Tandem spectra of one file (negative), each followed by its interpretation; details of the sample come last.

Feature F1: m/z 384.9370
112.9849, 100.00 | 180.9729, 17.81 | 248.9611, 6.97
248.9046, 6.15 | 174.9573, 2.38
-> Reads as salt cluster ion (C6O6F9Na2-). Estimated probability 0.96. Retention time: 868 s. CE 25.

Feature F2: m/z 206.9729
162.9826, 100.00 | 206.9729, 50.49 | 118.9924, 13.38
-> Likely inorganic or metal-containing ion. Estimated probability 0.80. Retention time: 859 s. CE 25.

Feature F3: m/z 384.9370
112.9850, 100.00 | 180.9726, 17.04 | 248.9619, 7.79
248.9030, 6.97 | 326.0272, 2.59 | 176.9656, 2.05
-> Reads as salt cluster ion (C6O6F9Na2-). Estimated probability 0.96. Retention time: 860 s. CE 25.

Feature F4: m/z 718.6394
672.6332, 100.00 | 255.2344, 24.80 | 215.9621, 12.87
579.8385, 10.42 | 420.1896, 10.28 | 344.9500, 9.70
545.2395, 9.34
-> Ion formula probably C45H84NO5-. This scan alone may not settle the call. Estimated probability 0.72. Retention time: 857 s. CE 25.
Assigned peaks: 672.6332: C44H82NO3- loss of CH2O2 | 255.2344: C16H31O2-

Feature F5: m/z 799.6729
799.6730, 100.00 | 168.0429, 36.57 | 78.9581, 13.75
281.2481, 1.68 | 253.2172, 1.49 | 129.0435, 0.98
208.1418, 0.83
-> Likely formula C46H93N2O6P ([M-H]-, ion C46H92N2O6P-). Estimated probability 0.72. Retention time: 859 s. CE 25.
Assigned peaks: 799.6730: C46H92N2O6P- (precursor) | 253.2172: C16H29O2- | 168.0429: C4H11NO4P-

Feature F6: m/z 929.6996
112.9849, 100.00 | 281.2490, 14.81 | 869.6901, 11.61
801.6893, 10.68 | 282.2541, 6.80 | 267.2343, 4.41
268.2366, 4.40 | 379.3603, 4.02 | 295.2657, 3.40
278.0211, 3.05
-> Ion formula probably C49H99N2NaO10P-. Another ion of the same compound would help confirm this. Retention time: 863 s. CE 25.

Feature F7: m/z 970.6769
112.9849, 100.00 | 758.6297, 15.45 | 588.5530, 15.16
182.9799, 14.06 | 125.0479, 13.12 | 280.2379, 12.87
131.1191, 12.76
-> Ion formula probably C51H98NNaO12P-. Another ion of the same compound would help confirm this. Retention time: 860 s. CE 25.

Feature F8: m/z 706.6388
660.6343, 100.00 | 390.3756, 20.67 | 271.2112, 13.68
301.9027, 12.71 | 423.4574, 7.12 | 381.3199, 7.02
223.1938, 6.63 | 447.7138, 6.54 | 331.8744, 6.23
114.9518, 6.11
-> Ion formula C44H84NO5-; adduct and structure open. Retention time: 863 s. CE 25.

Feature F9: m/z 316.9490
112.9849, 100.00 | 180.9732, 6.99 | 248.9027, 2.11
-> Likely inorganic or metal-containing ion. Estimated probability 0.80. Retention time: 859 s. CE 25.

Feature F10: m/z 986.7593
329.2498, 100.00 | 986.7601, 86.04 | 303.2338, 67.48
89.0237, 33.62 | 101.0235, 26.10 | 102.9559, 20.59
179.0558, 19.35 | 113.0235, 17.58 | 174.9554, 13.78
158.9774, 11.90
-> Likely formula C59H106NO8P ([M-H]-, ion C59H105NO8P-). This scan alone may not settle the call. Estimated probability 0.75. Retention time: 860 s. CE 25.
Assigned peaks: 986.7601: C59H105NO8P- (precursor) | 329.2498: C22H33O2- | 303.2338: C20H31O2- | 89.0237: C3H5O3-
Ranked candidates for C59H106NO8P [M-H]-: CCC=CCC=CCC=CCC=CCCCCCCC(=O)OC(COC=CCCCCCCCCC=CCCCCCC)COP(=O)(O)OCCNC(=O)CCCCCCCCCCCCCCC 15% | CCC=CCC=CCC=CCC=CCCCCCCC(=O)OC(COC=CCCCCCCCCCCCCCC)COP(=O)(O)OCCNC(=O)CCCCCCCC=CCCCCCCCC 8% | other 77%

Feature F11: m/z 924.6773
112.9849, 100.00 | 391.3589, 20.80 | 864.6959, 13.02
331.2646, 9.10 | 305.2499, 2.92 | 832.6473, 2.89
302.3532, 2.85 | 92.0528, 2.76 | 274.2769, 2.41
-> Ion formula probably C50H95NNaO12-. Another ion of the same compound would help confirm this. Retention time: 859 s. CE 25.

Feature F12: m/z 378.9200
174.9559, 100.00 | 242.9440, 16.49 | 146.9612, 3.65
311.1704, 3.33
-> Likely inorganic or metal-containing ion. Estimated probability 0.80. Retention time: 864 s. CE 25.

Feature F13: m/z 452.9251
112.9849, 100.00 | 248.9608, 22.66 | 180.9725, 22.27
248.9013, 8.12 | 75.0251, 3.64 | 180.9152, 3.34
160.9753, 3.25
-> Likely inorganic or metal-containing ion. Estimated probability 0.80. Retention time: 870 s. CE 25.

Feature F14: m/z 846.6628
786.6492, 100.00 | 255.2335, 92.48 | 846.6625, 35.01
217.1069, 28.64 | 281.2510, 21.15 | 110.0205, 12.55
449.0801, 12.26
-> Ion formula probably C47H93NO9P-. Retention time: 863 s. CE 25.

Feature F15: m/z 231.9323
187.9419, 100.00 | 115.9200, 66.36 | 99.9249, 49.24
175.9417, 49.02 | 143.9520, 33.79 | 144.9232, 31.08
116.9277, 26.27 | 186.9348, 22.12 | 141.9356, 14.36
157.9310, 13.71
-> Likely inorganic or metal-containing ion. Estimated probability 0.80. Retention time: 864 s. CE 25.

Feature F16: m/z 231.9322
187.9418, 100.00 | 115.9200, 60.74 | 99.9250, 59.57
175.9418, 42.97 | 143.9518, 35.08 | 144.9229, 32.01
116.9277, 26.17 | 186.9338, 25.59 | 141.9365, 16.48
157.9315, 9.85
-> Likely inorganic or metal-containing ion. Estimated probability 0.80. Retention time: 857 s. CE 25.

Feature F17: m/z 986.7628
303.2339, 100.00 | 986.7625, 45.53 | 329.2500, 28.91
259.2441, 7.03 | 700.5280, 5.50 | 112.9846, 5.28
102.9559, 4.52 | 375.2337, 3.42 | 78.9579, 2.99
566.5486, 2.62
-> Likely formula C59H106NO8P ([M-H]-, ion C59H105NO8P-). Estimated probability 0.80. Retention time: 867 s. CE 25.
Assigned peaks: 986.7625: C59H105NO8P- (precursor) | 329.2500: C22H33O2- | 303.2339: C20H31O2- | 259.2441: C19H31-
Ranked candidates for C59H106NO8P [M-H]-: CCC=CCC=CCC=CCC=CCCCCCCC(=O)OC(COC=CCCCCCCCCC=CCCCCCC)COP(=O)(O)OCCNC(=O)CCCCCCCCCCCCCCC 20% | CCC=CCC=CCC=CCC=CCCCCCCC(=O)OC(COC=CCCCCCCCCCCCCCC)COP(=O)(O)OCCNC(=O)CCCCCCCC=CCCCCCCCC 11% | CCCCCC=CCC=CCC=CCC=CCCCC(=O)OC(COC=CCCCCCCCCC=CCCCCCCCC)COP(=O)(O)OCCNC(=O)CCCCCCCCCCCCC 3% | other 66%

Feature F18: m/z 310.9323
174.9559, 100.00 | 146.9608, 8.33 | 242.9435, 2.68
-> Likely inorganic or metal-containing ion. Estimated probability 0.80. Retention time: 864 s. CE 25.

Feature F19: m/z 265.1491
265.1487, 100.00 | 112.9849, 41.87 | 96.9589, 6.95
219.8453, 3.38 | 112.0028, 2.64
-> Ion formula probably C12H25O4S-. Retention time: 867 s. CE 25.

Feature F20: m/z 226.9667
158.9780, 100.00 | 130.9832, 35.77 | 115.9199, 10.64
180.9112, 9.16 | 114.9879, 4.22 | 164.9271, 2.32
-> Likely inorganic or metal-containing ion. Estimated probability 0.80. Retention time: 860 s. CE 25.

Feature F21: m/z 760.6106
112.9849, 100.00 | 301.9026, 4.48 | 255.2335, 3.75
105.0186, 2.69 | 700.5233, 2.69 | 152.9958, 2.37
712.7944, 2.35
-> Ion formula C44H81F3NO5-; adduct and structure open. Another ion of the same compound would help confirm this. Retention time: 861 s. CE 25.

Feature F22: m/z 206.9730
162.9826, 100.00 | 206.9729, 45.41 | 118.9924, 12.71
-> Likely inorganic or metal-containing ion. Estimated probability 0.80. Retention time: 868 s. CE 25.

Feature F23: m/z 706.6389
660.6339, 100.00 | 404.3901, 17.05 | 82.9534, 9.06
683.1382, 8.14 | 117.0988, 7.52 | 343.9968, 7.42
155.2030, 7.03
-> Ion formula probably C44H84NO5-. Estimated probability 0.72. Retention time: 870 s. CE 25.
Assigned peaks: 660.6339: C43H82NO3- loss of CH2O2 | 404.3901: C27H50NO-

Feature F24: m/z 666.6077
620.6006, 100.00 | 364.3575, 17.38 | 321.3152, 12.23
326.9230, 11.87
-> Ion formula C41H80NO5-; adduct and structure open. Likely class: Sphingolipids. This scan alone may not settle the call. Estimated probability 0.97. Retention time: 863 s. CE 25.
Assigned peaks: 620.6006: C40H78NO3- loss of CH2O2

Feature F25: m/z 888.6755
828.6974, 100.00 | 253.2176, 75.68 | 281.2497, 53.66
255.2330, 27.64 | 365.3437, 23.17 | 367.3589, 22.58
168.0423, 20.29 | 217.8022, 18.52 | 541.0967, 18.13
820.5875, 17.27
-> Ion formula C49H95NO10P-; adduct and structure open. Retention time: 858 s. CE 25.

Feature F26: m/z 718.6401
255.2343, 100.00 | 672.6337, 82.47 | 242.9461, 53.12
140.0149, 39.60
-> Ion formula probably C45H84NO5-. This scan alone may not settle the call. Estimated probability 0.72. Retention time: 865 s. CE 25.
Assigned peaks: 672.6337: C44H82NO3- loss of CH2O2 | 255.2343: C16H31O2-

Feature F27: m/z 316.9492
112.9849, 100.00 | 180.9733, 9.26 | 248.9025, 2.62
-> Likely inorganic or metal-containing ion. Estimated probability 0.80. Retention time: 867 s. CE 25.

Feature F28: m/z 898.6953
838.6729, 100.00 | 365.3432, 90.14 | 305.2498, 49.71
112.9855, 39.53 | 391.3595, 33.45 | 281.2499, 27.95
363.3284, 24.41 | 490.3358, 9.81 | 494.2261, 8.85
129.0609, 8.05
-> Tentatively the lipid PC O-42:3 (C50H96NO7P, [M+HCOO]-). Estimated probability 0.56. Retention time: 866 s. CE 25.
Assigned peaks: 838.6729: C49H93NO7P- loss of C2H4O2 | 391.3595: C26H47O2- | 365.3432: C24H45O2- | 363.3284: C24H43O2- | 305.2498: C20H33O2- | 281.2499: C18H33O2-

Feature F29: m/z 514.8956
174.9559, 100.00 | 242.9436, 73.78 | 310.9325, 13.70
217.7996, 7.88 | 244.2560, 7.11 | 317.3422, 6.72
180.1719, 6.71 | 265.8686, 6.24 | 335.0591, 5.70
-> Likely inorganic or metal-containing ion. Estimated probability 0.80. Retention time: 866 s. CE 25.

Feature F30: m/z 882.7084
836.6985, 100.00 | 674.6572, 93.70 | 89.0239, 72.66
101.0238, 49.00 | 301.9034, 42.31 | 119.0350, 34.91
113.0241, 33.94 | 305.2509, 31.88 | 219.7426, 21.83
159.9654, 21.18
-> Ion formula C51H96NO10-; adduct and structure open. Retention time: 858 s. CE 25.

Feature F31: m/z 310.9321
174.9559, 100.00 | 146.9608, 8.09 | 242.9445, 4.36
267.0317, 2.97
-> Likely inorganic or metal-containing ion. Estimated probability 0.80. Retention time: 857 s. CE 25.

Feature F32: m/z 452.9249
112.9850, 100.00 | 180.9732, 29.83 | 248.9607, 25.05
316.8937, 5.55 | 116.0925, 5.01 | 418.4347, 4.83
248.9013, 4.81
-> Likely inorganic or metal-containing ion. Estimated probability 0.80. Retention time: 863 s. CE 25.

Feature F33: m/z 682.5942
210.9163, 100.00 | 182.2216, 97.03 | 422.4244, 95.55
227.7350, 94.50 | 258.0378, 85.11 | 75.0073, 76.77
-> Ion formula probably C42H81ClNO3-. Another ion of the same compound would help confirm this. Some main peaks are unassigned, so the spectrum may be mixed. Retention time: 861 s. CE 25.

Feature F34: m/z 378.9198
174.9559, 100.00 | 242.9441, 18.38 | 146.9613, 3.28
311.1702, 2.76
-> Likely inorganic or metal-containing ion. Estimated probability 0.80. Retention time: 857 s. CE 25.

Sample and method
Species: Homo sapiens
Acquired on: ABI Sciex 6600 TripleTOF
This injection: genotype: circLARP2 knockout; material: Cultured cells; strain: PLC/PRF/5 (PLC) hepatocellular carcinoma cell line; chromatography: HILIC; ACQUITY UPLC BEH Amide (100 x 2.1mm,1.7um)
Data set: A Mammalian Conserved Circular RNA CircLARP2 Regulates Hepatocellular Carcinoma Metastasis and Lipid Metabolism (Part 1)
